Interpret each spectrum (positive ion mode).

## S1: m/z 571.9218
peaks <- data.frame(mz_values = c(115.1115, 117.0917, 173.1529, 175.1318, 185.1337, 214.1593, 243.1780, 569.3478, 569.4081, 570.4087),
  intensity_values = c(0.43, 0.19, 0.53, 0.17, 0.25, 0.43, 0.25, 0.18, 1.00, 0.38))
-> Fragments with one fitting formula: 117.0917 C6H13O2+. No confident formula. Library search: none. RT 8.5 min.

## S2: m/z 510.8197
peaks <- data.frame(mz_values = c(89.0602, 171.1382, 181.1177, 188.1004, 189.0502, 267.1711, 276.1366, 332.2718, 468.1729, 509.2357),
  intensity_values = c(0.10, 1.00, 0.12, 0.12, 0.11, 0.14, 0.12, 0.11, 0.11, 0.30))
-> Fragments with one fitting formula: 171.1382 C10H19O2+, 89.0602 C4H9O2+. No confident formula. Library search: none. RT 5.1 min.

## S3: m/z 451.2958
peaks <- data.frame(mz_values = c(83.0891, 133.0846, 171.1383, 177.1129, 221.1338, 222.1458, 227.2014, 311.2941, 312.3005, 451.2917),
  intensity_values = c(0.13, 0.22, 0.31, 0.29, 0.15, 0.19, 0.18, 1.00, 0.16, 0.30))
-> Fragments with one fitting formula: 171.1383 C10H19O2+. No confident formula. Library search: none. RT 8.0 min.

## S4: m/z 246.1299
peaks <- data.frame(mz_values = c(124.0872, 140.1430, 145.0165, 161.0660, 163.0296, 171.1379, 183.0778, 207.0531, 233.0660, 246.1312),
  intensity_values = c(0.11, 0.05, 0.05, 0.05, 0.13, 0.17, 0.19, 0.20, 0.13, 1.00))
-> Fragments with one fitting formula: 171.1379 C10H19O2+. No confident formula. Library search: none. RT 4.9 min.

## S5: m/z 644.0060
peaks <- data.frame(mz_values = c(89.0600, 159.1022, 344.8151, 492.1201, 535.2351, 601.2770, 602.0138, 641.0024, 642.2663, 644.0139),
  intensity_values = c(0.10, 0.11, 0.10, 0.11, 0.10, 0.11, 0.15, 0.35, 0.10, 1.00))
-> Fragments with one fitting formula: 159.1022 C8H15O3+, 89.0600 C4H9O2+. Often a marker: 89.0600 (polyethylene glycol unit); isomers are possible. No confident formula. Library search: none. RT 2.5 min.

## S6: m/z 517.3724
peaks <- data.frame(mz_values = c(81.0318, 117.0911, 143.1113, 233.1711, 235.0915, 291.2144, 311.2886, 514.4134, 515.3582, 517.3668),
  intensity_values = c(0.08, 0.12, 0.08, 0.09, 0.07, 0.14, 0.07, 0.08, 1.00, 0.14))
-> Fragments with one fitting formula: 117.0911 C6H13O2+. No confident formula. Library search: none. RT 8.6 min.

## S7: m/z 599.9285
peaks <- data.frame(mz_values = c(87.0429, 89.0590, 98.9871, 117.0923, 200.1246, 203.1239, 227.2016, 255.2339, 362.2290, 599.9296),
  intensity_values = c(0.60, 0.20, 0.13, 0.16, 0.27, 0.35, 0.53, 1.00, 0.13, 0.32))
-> Fragments with one fitting formula: 89.0590 C4H9O2+, 87.0429 C4H7O2+. Often a marker: 89.0590 (polyethylene glycol unit); isomers are possible. No confident formula. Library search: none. RT 9.1 min.

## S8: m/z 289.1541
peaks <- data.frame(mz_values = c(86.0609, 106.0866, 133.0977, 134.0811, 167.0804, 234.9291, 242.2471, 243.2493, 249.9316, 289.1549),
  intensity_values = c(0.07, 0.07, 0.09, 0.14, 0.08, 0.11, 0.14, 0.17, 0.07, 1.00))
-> Ion formula C12H27NaO4P+; adduct and structure open. Another ion of the same compound would help confirm this. RT 5.1 min.

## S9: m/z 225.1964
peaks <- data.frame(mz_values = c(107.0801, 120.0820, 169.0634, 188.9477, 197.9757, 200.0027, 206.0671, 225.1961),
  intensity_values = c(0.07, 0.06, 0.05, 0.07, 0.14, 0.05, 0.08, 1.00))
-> Best ion formula, uncertain: C13H25N2O+. A better scan would help confirm this. RT 4.5 min.

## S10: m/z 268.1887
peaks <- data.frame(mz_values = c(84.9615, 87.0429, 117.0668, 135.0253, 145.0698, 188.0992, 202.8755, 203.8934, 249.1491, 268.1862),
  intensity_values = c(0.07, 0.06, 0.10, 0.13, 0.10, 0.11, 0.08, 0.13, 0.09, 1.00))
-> Ion formula C13H27NNaO3+; adduct and structure open. Another ion of the same compound would help confirm this. RT 4.5 min.

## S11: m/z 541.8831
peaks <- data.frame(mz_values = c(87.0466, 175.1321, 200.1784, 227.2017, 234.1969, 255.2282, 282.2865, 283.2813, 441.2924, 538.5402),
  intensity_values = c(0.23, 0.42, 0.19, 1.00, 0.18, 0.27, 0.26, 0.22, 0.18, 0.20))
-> No confident formula. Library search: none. RT 8.7 min.

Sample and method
Organism or sample type: Homo sapiens
Instrument: maXis
Study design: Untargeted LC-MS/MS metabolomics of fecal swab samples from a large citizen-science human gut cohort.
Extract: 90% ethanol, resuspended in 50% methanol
Material: feces
Clinical group: unhealthy (not otherwise specified)
Dataset: AmericanGut3K dataset
